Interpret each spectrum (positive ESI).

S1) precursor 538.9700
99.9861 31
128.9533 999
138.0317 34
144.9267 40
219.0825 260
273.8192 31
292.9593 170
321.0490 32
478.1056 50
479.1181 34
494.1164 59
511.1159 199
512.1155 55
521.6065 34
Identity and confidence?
Reads as inorganic or metal-containing ion. Eluted at 162 s.

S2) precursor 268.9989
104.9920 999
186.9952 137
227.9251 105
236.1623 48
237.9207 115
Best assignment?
Reads as salt cluster ion (C6H9O6Na4+). Eluted at 166 s.

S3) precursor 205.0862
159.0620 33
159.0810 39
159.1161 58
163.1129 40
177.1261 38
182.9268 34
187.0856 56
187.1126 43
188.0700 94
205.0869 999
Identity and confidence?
Best ion formula, uncertain: C12H13O3+. A better scan would help confirm this. Eluted at 173 s.

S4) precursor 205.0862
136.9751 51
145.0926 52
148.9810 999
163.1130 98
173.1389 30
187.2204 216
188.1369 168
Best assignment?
Best ion formula, uncertain: C12H13O3+. A better scan would help confirm this. Some main peaks are unassigned, so the spectrum may be mixed. Eluted at 174 s.

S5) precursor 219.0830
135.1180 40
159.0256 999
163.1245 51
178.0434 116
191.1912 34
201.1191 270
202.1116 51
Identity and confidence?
Ranked ion formulas (unconfirmed): C13H15OS+ 0.25. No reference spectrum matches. Eluted at 181 s.

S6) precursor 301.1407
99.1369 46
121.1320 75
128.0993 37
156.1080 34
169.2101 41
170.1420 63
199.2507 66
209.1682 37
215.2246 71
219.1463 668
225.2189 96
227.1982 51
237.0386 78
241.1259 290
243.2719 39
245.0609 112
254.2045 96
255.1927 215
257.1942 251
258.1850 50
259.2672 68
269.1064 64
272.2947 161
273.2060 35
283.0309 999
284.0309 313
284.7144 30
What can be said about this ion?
Ion formula C16H22NaO4+; adduct and structure open. Another ion of the same compound would help confirm this. Eluted at 192 s.

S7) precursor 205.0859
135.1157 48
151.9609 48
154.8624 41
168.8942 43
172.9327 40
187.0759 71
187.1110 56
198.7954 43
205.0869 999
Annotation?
Best ion formula, uncertain: C12H13O3+. A better scan would help confirm this. Eluted at 195 s.

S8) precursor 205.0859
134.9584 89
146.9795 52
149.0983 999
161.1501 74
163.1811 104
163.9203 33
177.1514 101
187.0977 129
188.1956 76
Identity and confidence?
Best ion formula, uncertain: C12H13O3+. A better scan would help confirm this. Some main peaks are unassigned, so the spectrum may be mixed. Eluted at 195 s.

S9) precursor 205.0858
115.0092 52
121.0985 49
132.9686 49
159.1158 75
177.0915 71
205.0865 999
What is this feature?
Best ion formula, uncertain: C12H13O3+. A better scan would help confirm this. Eluted at 205 s.

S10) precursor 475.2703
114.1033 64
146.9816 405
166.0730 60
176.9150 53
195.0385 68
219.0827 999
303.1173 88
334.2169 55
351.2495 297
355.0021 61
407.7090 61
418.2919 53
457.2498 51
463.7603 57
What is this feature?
Best ion formula, uncertain: C28H35N4O3+. A better scan would help confirm this. Eluted at 214 s.

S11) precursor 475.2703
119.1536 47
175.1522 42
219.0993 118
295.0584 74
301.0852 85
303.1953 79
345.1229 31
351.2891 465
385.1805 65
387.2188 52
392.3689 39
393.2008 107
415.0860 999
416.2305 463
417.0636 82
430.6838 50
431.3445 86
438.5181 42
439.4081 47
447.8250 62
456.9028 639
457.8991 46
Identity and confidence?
Best ion formula, uncertain: C28H35N4O3+. A better scan would help confirm this. Some main peaks are unassigned, so the spectrum may be mixed. Eluted at 215 s.

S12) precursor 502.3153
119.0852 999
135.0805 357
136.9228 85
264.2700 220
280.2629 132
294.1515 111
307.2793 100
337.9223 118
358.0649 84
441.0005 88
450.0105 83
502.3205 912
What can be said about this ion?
By mass alone: 135.0805 C9H11O+, 119.0852 C9H11+. No formula scored well. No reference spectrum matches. Eluted at 223 s.

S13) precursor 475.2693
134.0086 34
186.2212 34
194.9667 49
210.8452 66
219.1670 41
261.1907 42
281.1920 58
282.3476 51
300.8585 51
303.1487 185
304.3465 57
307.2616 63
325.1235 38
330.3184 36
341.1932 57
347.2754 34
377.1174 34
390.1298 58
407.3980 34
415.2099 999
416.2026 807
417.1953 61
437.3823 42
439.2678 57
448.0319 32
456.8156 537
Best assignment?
Best ion formula, uncertain: C28H35N4O3+. A better scan would help confirm this. Eluted at 230 s.

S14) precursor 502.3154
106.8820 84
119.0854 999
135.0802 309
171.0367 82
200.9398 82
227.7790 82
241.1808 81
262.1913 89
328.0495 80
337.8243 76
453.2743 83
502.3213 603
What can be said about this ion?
By mass alone: 135.0802 C9H11O+, 119.0854 C9H11+. No formula scored well. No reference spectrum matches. Eluted at 235 s.

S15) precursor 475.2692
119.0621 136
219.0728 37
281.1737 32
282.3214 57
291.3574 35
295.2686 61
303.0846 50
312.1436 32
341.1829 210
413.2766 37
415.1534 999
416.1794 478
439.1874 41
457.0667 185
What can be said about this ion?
Best ion formula, uncertain: C28H35N4O3+. A better scan would help confirm this. Some main peaks are unassigned, so the spectrum may be mixed. Eluted at 241 s.

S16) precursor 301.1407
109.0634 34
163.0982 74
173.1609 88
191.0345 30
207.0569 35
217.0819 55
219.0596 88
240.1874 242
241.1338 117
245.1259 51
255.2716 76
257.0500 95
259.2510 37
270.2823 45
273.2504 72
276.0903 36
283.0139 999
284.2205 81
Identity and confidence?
Best ion formula, uncertain: C16H22NaO4+. A better scan would help confirm this. Eluted at 259 s.

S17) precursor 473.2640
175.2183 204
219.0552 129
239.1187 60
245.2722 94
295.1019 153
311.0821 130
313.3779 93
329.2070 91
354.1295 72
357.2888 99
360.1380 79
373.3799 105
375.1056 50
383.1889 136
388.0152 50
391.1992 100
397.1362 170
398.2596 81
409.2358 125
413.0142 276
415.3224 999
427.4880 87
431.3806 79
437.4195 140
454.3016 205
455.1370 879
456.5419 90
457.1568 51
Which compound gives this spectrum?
Best ion formula, uncertain: C26H37N2O6+. A better scan would help confirm this. Some main peaks are unassigned, so the spectrum may be mixed. Eluted at 263 s.

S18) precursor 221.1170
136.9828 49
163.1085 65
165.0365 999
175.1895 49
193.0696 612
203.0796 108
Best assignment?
Ion formula C13H17O3+; adduct and structure open. A better scan would help confirm this. Some main peaks are unassigned, so the spectrum may be mixed. Eluted at 269 s.

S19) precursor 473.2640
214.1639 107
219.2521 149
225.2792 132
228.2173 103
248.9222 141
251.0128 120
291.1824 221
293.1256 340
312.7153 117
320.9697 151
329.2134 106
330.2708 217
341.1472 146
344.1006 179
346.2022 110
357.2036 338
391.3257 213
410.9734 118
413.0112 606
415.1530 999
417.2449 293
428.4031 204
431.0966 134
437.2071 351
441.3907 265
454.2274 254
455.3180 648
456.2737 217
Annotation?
Best ion formula, uncertain: C26H37N2O6+. A better scan would help confirm this. Some main peaks are unassigned, so the spectrum may be mixed. Eluted at 272 s.

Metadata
Sample origin: Homo sapiens
Method: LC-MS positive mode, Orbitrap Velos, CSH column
Material: plasma
Extract: modified Folch chloroform/methanol
Project: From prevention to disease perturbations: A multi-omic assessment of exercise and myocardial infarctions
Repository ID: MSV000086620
